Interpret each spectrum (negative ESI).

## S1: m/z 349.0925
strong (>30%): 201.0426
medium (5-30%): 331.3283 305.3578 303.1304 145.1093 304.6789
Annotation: Tentative composition C17H17O8-. Some main peaks are unassigned, so the spectrum may be mixed. It comes off at 64.0 min. CE 35.

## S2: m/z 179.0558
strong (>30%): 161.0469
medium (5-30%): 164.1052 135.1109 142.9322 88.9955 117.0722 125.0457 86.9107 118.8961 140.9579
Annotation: Likely formula C6H12O6 ([M-H]-, ion C6H11O6-). It comes off at 64.1 min. CE 35.

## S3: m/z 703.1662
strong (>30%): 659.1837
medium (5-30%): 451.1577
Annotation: Tentative composition C36H31O15-. This scan alone may not settle the call. It comes off at 64.1 min. CE 35.

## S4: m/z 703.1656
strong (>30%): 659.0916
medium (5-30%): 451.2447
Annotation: Tentative composition C36H31O15-. This scan alone may not settle the call. Some main peaks are unassigned, so the spectrum may be mixed. It comes off at 64.2 min. CE 35.

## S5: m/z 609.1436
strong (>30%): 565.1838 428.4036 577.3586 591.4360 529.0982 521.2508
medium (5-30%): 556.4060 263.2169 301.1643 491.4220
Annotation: The ion is C27H29O16-. This scan alone may not settle the call. Some main peaks are unassigned, so the spectrum may be mixed. It comes off at 64.3 min. CE 35.

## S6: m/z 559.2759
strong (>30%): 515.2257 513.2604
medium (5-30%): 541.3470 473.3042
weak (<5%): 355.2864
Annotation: Tentative composition C27H43O12-. This scan alone may not settle the call. Some main peaks are unassigned, so the spectrum may be mixed. It comes off at 64.3 min. CE 35.

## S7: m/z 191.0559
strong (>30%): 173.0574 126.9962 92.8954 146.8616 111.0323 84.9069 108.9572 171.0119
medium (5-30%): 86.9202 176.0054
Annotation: Tentative composition C7H11O6-. Some main peaks are unassigned, so the spectrum may be mixed. It comes off at 64.4 min. CE 35.

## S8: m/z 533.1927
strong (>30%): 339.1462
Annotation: Ranked ion formulas (unconfirmed): C29H29N2O8- (66% of fragment height). It comes off at 64.4 min. CE 35.

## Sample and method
Listed for the study as a whole: Petroselinum crispum, blank sample
Mass spectrometer: LTQ-FT (Thermo Fisher Scientific)
This injection: cultivar: Paramount; tissue: shoot; treatment: cultivation shelf grown; organism: Petroselinum crispum
Title: LC-MS analysis of parsley
Repository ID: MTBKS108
